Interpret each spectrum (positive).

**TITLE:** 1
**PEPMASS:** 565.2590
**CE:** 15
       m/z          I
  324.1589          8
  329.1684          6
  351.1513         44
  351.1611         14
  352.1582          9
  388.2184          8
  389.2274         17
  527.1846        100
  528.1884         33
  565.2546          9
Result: Losses from the precursor: C6H8O6 to 389.2274. Ion formula C27H42NaO11+; adduct and structure open. This scan alone may not settle the call. Much of the strong signal is not assigned to this ion. Retention 363 s.

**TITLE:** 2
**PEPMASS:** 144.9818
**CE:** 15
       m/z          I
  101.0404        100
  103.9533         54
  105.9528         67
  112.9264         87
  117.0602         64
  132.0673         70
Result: Best ion formula, uncertain: C5H2N2NaS+. This scan alone may not settle the call. Much of the strong signal is not assigned to this ion. Retention 742 s.

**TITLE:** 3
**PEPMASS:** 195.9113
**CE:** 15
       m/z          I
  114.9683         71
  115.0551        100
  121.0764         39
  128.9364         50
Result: Likely inorganic or metal-containing ion. This scan alone may not settle the call. Retention 833 s.

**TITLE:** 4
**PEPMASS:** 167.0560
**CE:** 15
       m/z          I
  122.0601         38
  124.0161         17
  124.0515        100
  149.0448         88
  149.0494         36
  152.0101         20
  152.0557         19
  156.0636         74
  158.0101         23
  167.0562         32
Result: Losses from the precursor: H2O to 149.0448, HNCO to 124.0515. Main product ions: 149.0448 C6H5N4O+, 124.0515 C5H6N3O+. C6H7N4O2+; most likely C6H6N4O2 as [M+H]+. No structure assigned. Retention 64 s.

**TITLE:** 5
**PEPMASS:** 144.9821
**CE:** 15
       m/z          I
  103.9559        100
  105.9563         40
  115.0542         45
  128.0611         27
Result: Best ion formula, uncertain: C5H2N2NaS+. This scan alone may not settle the call. Much of the strong signal is not assigned to this ion. The spectrum may be mixed. Retention 710 s.

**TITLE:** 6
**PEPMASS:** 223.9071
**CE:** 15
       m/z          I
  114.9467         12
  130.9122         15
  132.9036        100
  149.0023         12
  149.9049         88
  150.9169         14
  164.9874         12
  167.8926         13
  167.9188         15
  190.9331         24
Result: Likely inorganic or metal-containing ion. This scan alone may not settle the call. Retention 873 s.

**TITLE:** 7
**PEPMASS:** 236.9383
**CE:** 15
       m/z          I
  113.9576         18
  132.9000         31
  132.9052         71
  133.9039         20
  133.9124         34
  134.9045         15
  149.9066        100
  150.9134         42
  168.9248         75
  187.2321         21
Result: Likely inorganic or metal-containing ion. This scan alone may not settle the call. Retention 8 s.

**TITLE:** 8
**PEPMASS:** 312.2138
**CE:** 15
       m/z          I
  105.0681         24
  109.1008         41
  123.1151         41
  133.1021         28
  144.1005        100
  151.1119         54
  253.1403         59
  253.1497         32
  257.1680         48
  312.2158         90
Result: Losses from the precursor: C3H9N to 253.1403. Best ion formula, uncertain: C17H30NO4+. This scan alone may not settle the call. Much of the strong signal is not assigned to this ion. Retention 386 s.

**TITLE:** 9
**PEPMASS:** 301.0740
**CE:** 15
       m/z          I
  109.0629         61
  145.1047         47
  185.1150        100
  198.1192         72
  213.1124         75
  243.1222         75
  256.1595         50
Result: Ion formula C18H15NaOP+; adduct and structure open. This ion alone may not settle the call. Much of the strong signal is not assigned to this ion. The spectrum may be mixed. Retention 755 s.

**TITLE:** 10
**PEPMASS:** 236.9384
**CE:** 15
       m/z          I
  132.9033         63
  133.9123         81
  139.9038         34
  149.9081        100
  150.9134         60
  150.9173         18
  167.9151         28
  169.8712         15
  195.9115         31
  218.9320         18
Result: Likely inorganic or metal-containing ion. This scan alone may not settle the call. The spectrum may be mixed. Retention 818 s.

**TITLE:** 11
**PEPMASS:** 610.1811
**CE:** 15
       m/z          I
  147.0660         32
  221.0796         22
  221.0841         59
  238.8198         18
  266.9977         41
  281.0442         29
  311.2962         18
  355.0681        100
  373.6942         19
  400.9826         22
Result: Likely siloxane background ion. This scan alone may not settle the call. Retention 769 s.

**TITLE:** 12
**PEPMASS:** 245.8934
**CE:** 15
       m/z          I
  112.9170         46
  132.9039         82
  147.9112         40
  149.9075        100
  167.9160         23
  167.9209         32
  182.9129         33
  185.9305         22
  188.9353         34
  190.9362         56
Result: Likely inorganic or metal-containing ion. Retention 881 s.

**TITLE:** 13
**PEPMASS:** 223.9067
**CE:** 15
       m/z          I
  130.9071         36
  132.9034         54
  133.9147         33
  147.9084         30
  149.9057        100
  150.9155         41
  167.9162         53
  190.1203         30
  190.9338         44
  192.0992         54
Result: Likely inorganic or metal-containing ion. This scan alone may not settle the call. Retention 892 s.

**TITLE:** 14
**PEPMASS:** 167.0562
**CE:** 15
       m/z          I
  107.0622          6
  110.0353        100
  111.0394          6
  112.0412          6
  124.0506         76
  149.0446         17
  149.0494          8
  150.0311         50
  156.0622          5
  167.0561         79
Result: Losses from the precursor: NH3 to 150.0311, HNCO to 124.0506. C6H7N4O2+; most likely C6H6N4O2 as [M+H]+. No structure assigned. This scan alone may not settle the call. Retention 96 s.

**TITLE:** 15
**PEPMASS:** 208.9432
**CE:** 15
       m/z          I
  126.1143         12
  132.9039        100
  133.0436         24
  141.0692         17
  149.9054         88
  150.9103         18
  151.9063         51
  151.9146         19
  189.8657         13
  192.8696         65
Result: Likely inorganic or metal-containing ion. This scan alone may not settle the call. Retention 861 s.

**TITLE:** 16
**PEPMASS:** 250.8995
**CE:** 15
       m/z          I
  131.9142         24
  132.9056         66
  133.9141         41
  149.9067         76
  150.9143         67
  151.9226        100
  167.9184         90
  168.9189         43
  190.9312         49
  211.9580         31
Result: Likely inorganic or metal-containing ion. This scan alone may not settle the call. Retention 892 s.

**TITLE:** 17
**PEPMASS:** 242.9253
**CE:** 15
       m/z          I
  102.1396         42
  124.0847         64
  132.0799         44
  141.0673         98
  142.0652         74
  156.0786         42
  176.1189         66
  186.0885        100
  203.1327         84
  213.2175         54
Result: Unassigned. Retention 685 s.

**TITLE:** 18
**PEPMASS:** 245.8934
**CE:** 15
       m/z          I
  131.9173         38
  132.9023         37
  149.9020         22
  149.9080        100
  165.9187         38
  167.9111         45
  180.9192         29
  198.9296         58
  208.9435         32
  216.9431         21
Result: Likely inorganic or metal-containing ion. This scan alone may not settle the call. Retention 12 s.

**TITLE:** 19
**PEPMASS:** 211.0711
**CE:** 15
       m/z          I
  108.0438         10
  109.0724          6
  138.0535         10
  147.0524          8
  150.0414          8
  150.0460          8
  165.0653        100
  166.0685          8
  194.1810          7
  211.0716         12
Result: Losses from the precursor: CH2O2 to 165.0653. Tentatively 2-[(1-methyl-6-oxopyridine-3-carbonyl)amino]acetic acid, Cn1cc(C(=O)NCC(=O)O)ccc1=O (C9H10N2O4, [M+H]+). Likely class: Carboxylic acids and derivatives. This scan alone may not settle the call. Retention 88 s.
Structure candidates for C9H10N2O4 [M+H]+, most likely first: 0.58 2-[(1-methyl-6-oxopyridine-3-carbonyl)amino]acetic acid, Cn1cc(C(=O)NCC(=O)O)ccc1=O; 0.42 not listed

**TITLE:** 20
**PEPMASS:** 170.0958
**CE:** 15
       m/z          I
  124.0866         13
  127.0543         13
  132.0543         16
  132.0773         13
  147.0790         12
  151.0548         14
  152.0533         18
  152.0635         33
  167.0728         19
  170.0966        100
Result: Best ion formula, uncertain: C12H12N+. Retention 586 s.

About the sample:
Mass spectrometer: Waters SYNAPT G2-S
